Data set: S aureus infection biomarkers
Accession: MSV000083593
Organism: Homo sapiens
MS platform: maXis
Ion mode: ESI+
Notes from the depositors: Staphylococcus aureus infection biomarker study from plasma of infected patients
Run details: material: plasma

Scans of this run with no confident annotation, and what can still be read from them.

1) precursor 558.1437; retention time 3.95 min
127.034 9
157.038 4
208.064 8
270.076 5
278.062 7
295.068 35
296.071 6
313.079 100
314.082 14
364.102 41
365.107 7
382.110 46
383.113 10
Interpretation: Best ion formula, uncertain: C22H23F3N5O9+. Estimated probability 0.53.
Peaks:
- 157.038 = C9H5N2O+

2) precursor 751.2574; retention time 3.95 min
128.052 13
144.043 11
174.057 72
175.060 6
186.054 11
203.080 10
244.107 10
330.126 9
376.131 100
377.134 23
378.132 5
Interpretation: Tentatively Cc1onc(-c2ccccc2)c1C(=O)NCC1NC(C(=O)O)C(C)(C)S1 (C18H21N3O4S, [2M+H]+). Another ion of the same compound would help confirm this. Estimated probability 0.54.
Peaks:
- 128.052 = C6H10NS+
- 144.043 = C9H6NO+
- 174.057 = C7H12NO2S+
- 203.080 = C11H11N2O2+

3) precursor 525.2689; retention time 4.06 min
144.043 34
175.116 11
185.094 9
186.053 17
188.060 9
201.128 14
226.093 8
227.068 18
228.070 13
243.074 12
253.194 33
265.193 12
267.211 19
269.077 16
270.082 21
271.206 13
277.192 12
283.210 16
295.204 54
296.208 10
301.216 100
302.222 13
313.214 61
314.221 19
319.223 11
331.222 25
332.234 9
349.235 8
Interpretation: C27H41O10+; most likely C27H40O10 as [M+H]+. No structure assigned. Estimated probability 0.75.
Chance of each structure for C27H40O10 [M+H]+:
- CC12CC(=O)C3C(CCC4CC(O)CCC43C)C1CCC2C(=O)COC1OC(C(=O)O)C(O)C(O)C1O (0.08)
- CC12CC(=O)C3C(CCC4CC(OC5OC(C(=O)O)C(O)C(O)C5O)CCC43C)C1CCC2C(=O)CO (0.07)
- CC12CCC(=O)CC1CCC1C2CCC2(C)C1CCC2(O)C(=O)COC1OC(C(=O)O)C(O)C(O)C1O (in silico) (0.03)
- something else (0.82)
Peaks:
- 185.094 = C13H13O+
- 227.068 = C14H11O3+
- 253.194 = C19H25+
- 265.193 = C20H25+
- 271.206 = C19H27O+
- 277.192 = C21H25+
- 295.204 = C21H27O+
- 301.216 = C20H29O2+
- 313.214 = C21H29O2+
- 314.221 = C21H30O2+•
- 319.223 = C20H31O3+
- 331.222 = C21H31O3+ (loss of C6H10O7)
- 349.235 = C21H33O4+ (loss of C6H8O6)

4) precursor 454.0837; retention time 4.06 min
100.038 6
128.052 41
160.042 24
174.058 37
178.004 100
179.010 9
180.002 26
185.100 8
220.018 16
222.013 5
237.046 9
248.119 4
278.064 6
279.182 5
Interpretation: Tentatively Cc1onc(-c2ccccc2Cl)c1C(=O)NC(C(=O)O)C1NC(C(=O)O)C(C)(C)S1 (C19H20ClN3O6S, [M+H]+). Estimated probability 0.60.
Chance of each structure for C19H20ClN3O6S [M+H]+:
- Cc1onc(-c2ccccc2Cl)c1C(=O)NC(C(=O)O)C1NC(C(=O)O)C(C)(C)S1 (0.60)
- something else (0.40)
Peaks:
- 100.038 = C4H6NO2+
- 128.052 = C6H10NS+
- 160.042 = C6H10NO2S+
- 174.058 = C7H12NO2S+
- 178.004 = C9H5ClNO+
- 185.100 = C10H17OS+
- 220.018 = C8H11ClNO2S+
- 278.064 = C13H12NO6+ (loss of C6H9ClN2S)

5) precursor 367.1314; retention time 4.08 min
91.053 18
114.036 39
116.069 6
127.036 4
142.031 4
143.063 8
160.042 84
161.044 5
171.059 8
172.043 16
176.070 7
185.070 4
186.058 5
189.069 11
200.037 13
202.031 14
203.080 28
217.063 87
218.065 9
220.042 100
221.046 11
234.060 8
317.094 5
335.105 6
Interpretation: C17H23N2O5S+; most likely C17H22N2O5S as [M+H]+. No structure assigned. Estimated probability 0.80.
Chance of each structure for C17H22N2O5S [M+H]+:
- COC(=O)C(NC(=O)Cc1ccccc1)C1NC(C(=O)O)C(C)(C)S1 (0.47)
- something else (0.53)
Peaks:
- 91.053 = C7H7+
- 114.036 = C5H8NS+
- 116.069 = C5H10NO2+
- 142.031 = C6H8NOS+
- 143.063 = C6H11N2S+
- 160.042 = C6H10NO2S+
- 176.070 = C10H10NO2+ (loss of C7H13NO3S)
- 185.070 = C11H9N2O+ (loss of C6H14O4S)
- 200.037 = C8H10NO3S+ (loss of C9H13NO2)
- 202.031 = C11H8NOS+ (loss of C6H15NO4)
- 203.080 = C11H11N2O2+ (loss of C6H12O3S)
- 220.042 = C11H10NO2S+ (loss of C6H13NO3)
- 317.094 = C16H17N2O3S+ (loss of CH6O2)
- 335.105 = C16H19N2O4S+ (loss of CH4O)

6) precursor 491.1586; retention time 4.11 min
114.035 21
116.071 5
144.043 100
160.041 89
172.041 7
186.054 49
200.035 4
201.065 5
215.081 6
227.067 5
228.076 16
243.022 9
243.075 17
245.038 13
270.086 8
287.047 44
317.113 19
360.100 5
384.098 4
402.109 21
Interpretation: Best ion formula, uncertain: C22H27N4O7S+. Another ion of the same compound would help confirm this. Estimated probability 0.87.
Peaks:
- 114.035 = C5H8NS+
- 116.071 = C5H10NO2+
- 144.043 = C9H6NO+
- 160.041 = C6H10NO2S+
- 172.041 = C7H10NO2S+
- 200.035 = C8H10NO3S+
- 201.065 = C11H9N2O2+
- 215.081 = C12H11N2O2+
- 228.076 = C12H10N3O2+
- 270.086 = C14H12N3O3+
- 287.047 = C14H11N2O3S+
- 360.100 = C17H18N3O4S+ (loss of C5H9NO3)
- 384.098 = C19H18N3O4S+ (loss of C3H9NO3)
- 402.109 = C19H20N3O5S+ (loss of C3H7NO2)

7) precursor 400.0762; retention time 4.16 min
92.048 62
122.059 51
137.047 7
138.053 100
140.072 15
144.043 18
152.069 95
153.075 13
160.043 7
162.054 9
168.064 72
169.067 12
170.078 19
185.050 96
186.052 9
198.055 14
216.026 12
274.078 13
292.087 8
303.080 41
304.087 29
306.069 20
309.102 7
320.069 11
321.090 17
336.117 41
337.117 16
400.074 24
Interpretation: [M+H]+ of C16H15F2N3O5S, probably COc1ccnc(CS(=O)(=O)c2nc3ccc(OC(F)F)cc3[nH]2)c1OC. Estimated probability 0.79.
Chance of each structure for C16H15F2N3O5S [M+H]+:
- COc1ccnc(CS(=O)(=O)c2nc3ccc(OC(F)F)cc3[nH]2)c1OC (0.79)
- something else (0.21)
Peaks:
- 122.059 = C7H8NO+
- 138.053 = C7H8NO2+ (*c1nccc(OC)c1OC)
- 144.043 = C9H6NO+
- 152.069 = C8H10NO2+ (*Cc1nccc(OC)c1OC)
- 292.087 = C14H12F2N3O2+ (loss of C2H4O3S)
- 309.102 = C15H15F2N2O3+ (loss of CHNO2S)
- 400.074 = C16H16F2N3O5S+ precursor

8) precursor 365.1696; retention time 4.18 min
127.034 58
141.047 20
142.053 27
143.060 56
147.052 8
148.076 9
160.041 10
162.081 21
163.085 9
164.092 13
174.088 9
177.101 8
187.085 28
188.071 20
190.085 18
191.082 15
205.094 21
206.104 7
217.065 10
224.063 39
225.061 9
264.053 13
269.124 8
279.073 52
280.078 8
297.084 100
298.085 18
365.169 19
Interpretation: Best ion formula, uncertain: C18H25N2O6+. Another ion of the same compound would help confirm this.

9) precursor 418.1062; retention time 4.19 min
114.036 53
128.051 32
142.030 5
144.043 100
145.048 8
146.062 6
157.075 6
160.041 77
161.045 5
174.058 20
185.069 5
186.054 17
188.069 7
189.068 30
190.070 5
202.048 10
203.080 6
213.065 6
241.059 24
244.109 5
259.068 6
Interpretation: Best ion formula, uncertain: C19H20N3O6S+. Estimated probability 0.62.
Chance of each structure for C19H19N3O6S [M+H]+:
- Cc1onc(-c2cccc(O)c2)c1C(=O)NC1C(=O)N2C1SC(C)(C)C2C(=O)O (in silico) (0.12)
- Cc1onc(-c2ccccc2O)c1C(=O)NC1C(=O)N2C1SC(C)(C)C2C(=O)O (0.07)
- something else (0.81)
Peaks:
- 114.036 = C5H8NS+
- 128.051 = C6H10NS+
- 144.043 = C9H6NO+
- 146.062 = C6H12NOS+
- 157.075 = C10H9N2+
- 160.041 = C6H10NO2S+
- 174.058 = C7H12NO2S+
- 185.069 = C11H9N2O+
- 186.054 = C11H8NO2+
- 188.069 = C11H10NO2+
- 203.080 = C11H11N2O2+
- 213.065 = C12H9N2O2+
- 241.059 = C13H9N2O3+ (loss of C6H11NO3S)
- 259.068 = C13H11N2O4+ (loss of C6H9NO2S)

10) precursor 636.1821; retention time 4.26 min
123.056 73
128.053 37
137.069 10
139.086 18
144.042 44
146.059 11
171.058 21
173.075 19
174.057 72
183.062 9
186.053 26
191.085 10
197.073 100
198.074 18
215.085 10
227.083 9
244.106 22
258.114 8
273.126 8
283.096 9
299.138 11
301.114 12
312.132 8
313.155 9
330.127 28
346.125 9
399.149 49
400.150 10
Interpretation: Low-mass fragments fit 139.086 C7H11N2O+.

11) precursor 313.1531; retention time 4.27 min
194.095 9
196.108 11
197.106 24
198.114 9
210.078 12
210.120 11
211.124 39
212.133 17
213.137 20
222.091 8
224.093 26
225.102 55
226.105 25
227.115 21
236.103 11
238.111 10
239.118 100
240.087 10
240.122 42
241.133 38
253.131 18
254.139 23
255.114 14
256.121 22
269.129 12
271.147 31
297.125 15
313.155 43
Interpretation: C18H21N2O3+; most likely C18H20N2O3 as [M+H]+. No structure assigned.

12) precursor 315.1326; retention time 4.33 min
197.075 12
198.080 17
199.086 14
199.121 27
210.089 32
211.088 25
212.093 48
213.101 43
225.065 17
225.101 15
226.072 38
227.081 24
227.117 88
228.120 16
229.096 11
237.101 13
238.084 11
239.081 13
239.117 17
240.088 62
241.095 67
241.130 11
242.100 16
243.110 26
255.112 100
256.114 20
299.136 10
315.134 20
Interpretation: C17H19N2O4+; most likely C17H18N2O4 as [M+H]+. No structure assigned. Estimated probability 0.84.
Chance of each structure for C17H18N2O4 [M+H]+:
- DMCM, CCc1c(C(=O)OC)ncc2[nH]c3cc(OC)c(OC)cc3c12 (0.18)
- C=CC1=C(C)C(=Cc2[nH]c(C=O)c(CCC(=O)O)c2C)NC1=O (0.04)
- C=CC1=C(C)C(=O)NC1=Cc1[nH]c(C=O)c(CCC(=O)O)c1C (0.04)
- something else (0.74)
Peaks:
- 199.086 = C12H11N2O+ (loss of C5H8O3)
- 199.121 = C13H15N2+ (loss of C4H4O4)
- 210.089 = C14H12NO+ (loss of C3H7NO3)
- 212.093 = C13H12N2O+•
- 213.101 = C13H13N2O+ (loss of C4H6O3)
- 225.065 = C13H9N2O2+ (loss of C4H10O2)
- 225.101 = C14H13N2O+ (loss of C3H6O3)
- 226.072 = C13H10N2O2+•
- 227.081 = C13H11N2O2+ (loss of C4H8O2)
- 227.117 = C14H15N2O+ (loss of C3H4O3)
- 229.096 = C13H13N2O2+ (loss of C4H6O2)
- 237.101 = C15H13N2O+ (loss of C2H6O3)
- 238.084 = C15H12NO2+ (loss of C2H7NO2)
- 239.081 = C14H11N2O2+ (loss of C3H8O2)
- 239.117 = C15H15N2O+ (loss of C2H4O3)
- 240.088 = C14H12N2O2+•
- 241.095 = C14H13N2O2+ (loss of C3H6O2)
- 243.110 = C14H15N2O2+ (loss of C3H4O2)
- 255.112 = C15H15N2O2+ (loss of C2H4O2)
- 315.134 = C17H19N2O4+ precursor

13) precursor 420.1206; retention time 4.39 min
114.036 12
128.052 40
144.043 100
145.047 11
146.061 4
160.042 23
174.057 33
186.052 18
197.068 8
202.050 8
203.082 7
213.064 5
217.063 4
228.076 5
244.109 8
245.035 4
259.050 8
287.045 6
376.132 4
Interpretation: [M+H]+ of C19H21N3O6S, probably Cc1onc(-c2ccccc2)c1C(=O)NC(C(=O)O)C1NC(C(=O)O)C(C)(C)S1. Estimated probability 0.83.
Chance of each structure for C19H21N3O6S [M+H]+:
- Cc1onc(-c2ccccc2)c1C(=O)NC(C(=O)O)C1NC(C(=O)O)C(C)(C)S1 (0.83)
- something else (0.17)
Peaks:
- 114.036 = C5H8NS+
- 128.052 = C6H10NS+
- 144.043 = C9H6NO+
- 160.042 = C6H10NO2S+ (*C1NC(C(=O)O)C(C)(C)S1)
- 174.057 = C7H12NO2S+
- 186.052 = C8H10O5+•
- 202.050 = C11H8NO3+
- 213.064 = C12H9N2O2+
- 228.076 = C12H10N3O2+ (loss of C7H12O4S)
- 245.035 = C12H9N2O2S+ (loss of C7H13NO4)
- 376.132 = C18H22N3O4S+ (loss of CO2)

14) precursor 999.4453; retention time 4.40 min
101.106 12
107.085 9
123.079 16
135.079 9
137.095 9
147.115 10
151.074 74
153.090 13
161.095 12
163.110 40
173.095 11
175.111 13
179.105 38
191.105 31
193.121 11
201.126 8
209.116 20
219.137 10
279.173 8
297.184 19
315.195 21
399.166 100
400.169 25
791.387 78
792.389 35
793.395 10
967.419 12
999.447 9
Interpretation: [M+H]+ of C49H66N4O18; a weak lead is COC1C=COC2(C)Oc3c(C)c(O)c4c(O)c(c(C=NN5CCN(C)CC5)c(OC5OC(C(=O)O)C(O)C(O)C5O)c4c3C2=O)NC(=O)C(C)=CC=CC(C)C(O)C(C)C(O)C(C)C(OC(C)=O)C1C or something close to it. Likely class: Naphthofurans. Estimated probability 0.52.
Chance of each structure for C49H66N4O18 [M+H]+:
- COC1C=COC2(C)Oc3c(C)c(O)c4c(OC5OC(C(=O)O)C(O)C(O)C5O)c(c(C=NN5CCN(C)CC5)c(O)c4c3C2=O)NC(=O)C(C)=CC=CC(C)C(O)C(C)C(O)C(C)C(OC(C)=O)C1C (0.10)
- COC1C=COC2(C)Oc3c(C)c(OC4OC(C(=O)O)C(O)C(O)C4O)c4c(O)c(c(C=NN5CCN(C)CC5)c(O)c4c3C2=O)NC(=O)C(C)=CC=CC(C)C(O)C(C)C(O)C(C)C(OC(C)=O)C1C (0.04)
- COC1C=COC2(C)Oc3c(C)c(O)c4c(O)c(c(C=NN5CCN(C)CC5)c(OC5OC(C(=O)O)C(O)C(O)C5O)c4c3C2=O)NC(=O)C(C)=CC=CC(C)C(O)C(C)C(O)C(C)C(OC(C)=O)C1C (0.03)
- COC1C=COC2(C)Oc3c(C)c(O)c4c(O)c(c(C=NN5CCN(C)CC5)c(O)c4c3C2=O)NC(=O)C(C)=CC=CC(C)C(O)C(C)C(OC2OC(C(=O)O)C(O)C(O)C2O)C(C)C(OC(C)=O)C1C (in silico) (0.03)
- something else (0.80)
Peaks:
- 101.106 = C5H13N2+
- 107.085 = C8H11+
- 123.079 = C8H11O+
- 135.079 = C9H11O+
- 137.095 = C9H13O+
- 147.115 = C11H15+
- 151.074 = C9H11O2+
- 153.090 = C9H13O2+
- 161.095 = C11H13O+
- 163.110 = C11H15O+
- 173.095 = C12H13O+
- 175.111 = C12H15O+
- 179.105 = C11H15O2+
- 191.105 = C12H15O2+
- 193.121 = C12H17O2+
- 201.126 = C14H17O+
- 209.116 = C12H17O3+
- 219.137 = C14H19O2+
- 279.173 = C20H23O+
- 297.184 = C20H25O2+
- 315.195 = C20H27O3+
- 999.447 = C49H67N4O18+ precursor

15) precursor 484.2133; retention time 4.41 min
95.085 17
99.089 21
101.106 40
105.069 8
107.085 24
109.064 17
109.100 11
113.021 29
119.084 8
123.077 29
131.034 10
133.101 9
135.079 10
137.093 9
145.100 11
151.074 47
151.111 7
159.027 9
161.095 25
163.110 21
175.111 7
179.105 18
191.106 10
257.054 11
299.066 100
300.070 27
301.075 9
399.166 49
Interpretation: Low-mass fragments fit 145.100 C11H13+, 133.101 C10H13+, 119.084 C9H11+, 109.100 C8H13+, 107.085 C8H11+, 105.069 C8H9+, 101.106 C5H13N2+, 95.085 C7H11+.

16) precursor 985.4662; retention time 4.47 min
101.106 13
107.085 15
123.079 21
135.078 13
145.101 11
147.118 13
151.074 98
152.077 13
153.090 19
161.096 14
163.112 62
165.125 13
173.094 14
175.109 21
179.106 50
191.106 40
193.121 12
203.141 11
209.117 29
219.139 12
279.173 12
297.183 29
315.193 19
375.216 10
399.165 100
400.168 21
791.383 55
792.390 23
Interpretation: Low-mass fragments fit 163.112 C11H15O+, 107.085 C8H11+, 101.106 C5H13N2+.

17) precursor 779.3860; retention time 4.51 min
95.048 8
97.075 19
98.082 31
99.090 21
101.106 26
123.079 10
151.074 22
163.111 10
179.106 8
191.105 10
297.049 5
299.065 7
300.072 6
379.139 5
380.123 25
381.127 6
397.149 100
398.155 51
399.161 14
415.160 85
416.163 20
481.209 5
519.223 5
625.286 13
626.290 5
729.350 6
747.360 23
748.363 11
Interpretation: [M+H]+ of C41H54N4O11, probably COC1C=COC2(C)Oc3c(C)c(O)c4c(c3C2=O)C(=O)C(C=NN2CCN(C)CC2)=C(NC(=O)C(C)=CC=CC(C)C(O)C(C)C(O)C(C)C(O)C1C)C4=O. Estimated probability 0.72.
Chance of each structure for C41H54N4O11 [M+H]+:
- COC1C=COC2(C)Oc3c(C)c(O)c4c(c3C2=O)C(=O)C(C=NN2CCN(C)CC2)=C(NC(=O)C(C)=CC=CC(C)C(O)C(C)C(O)C(C)C(O)C1C)C4=O (0.72)
- something else (0.28)
Peaks:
- 95.048 = C6H7O+
- 97.075 = C5H9N2+
- 101.106 = C5H13N2+ (*N1CCN(C)CC1)
- 123.079 = C8H11O+
- 151.074 = C9H11O2+
- 163.111 = C11H15O+
- 179.106 = C11H15O2+
- 191.105 = C12H15O2+
- 297.049 = C15H9N2O5+
- 299.065 = C15H11N2O5+
- 625.286 = C32H41N4O9+ (loss of C9H14O2)
- 747.360 = C40H51N4O10+ (loss of CH4O)

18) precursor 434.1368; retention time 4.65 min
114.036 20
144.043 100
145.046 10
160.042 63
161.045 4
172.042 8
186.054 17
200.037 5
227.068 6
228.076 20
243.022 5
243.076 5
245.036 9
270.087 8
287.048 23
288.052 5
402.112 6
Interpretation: [M+H]+ of C20H23N3O6S; a weak lead is COC(=O)C(NC(=O)c1c(-c2ccccc2)noc1C)C1NC(C(=O)O)C(C)(C)S1 or something close to it. Likely class: Carboxylic acids and derivatives. Estimated probability 0.52.
Chance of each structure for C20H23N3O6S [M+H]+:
- COC(=O)C(NC(=O)c1c(-c2ccccc2)noc1C)C1NC(C(=O)O)C(C)(C)S1 (0.27)
- something else (0.73)
Peaks:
- 114.036 = C5H8NS+
- 144.043 = C9H6NO+
- 160.042 = C6H10NO2S+
- 172.042 = C7H10NO2S+
- 200.037 = C8H10NO3S+
- 228.076 = C12H10N3O2+
- 243.022 = C12H7N2O2S+ (loss of C8H17NO4)
- 243.076 = C13H11N2O3+ (loss of C7H13NO3S)
- 245.036 = C12H9N2O2S+ (loss of C8H15NO4)
- 402.112 = C19H20N3O5S+ (loss of CH4O)

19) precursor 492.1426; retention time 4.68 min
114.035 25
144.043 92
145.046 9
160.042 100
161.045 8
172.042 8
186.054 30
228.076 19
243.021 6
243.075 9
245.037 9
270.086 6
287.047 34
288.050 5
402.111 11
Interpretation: Best ion formula, uncertain: C22H26N3O8S+. Estimated probability 0.69.
Peaks:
- 114.035 = C5H8NS+
- 144.043 = C9H6NO+
- 160.042 = C6H10NO2S+
- 172.042 = C7H10NO2S+
- 228.076 = C12H10N3O2+
- 243.075 = C13H11N2O3+
- 270.086 = C14H12N3O3+
- 287.047 = C14H11N2O3S+
- 402.111 = C19H20N3O5S+ (loss of C3H6O3)
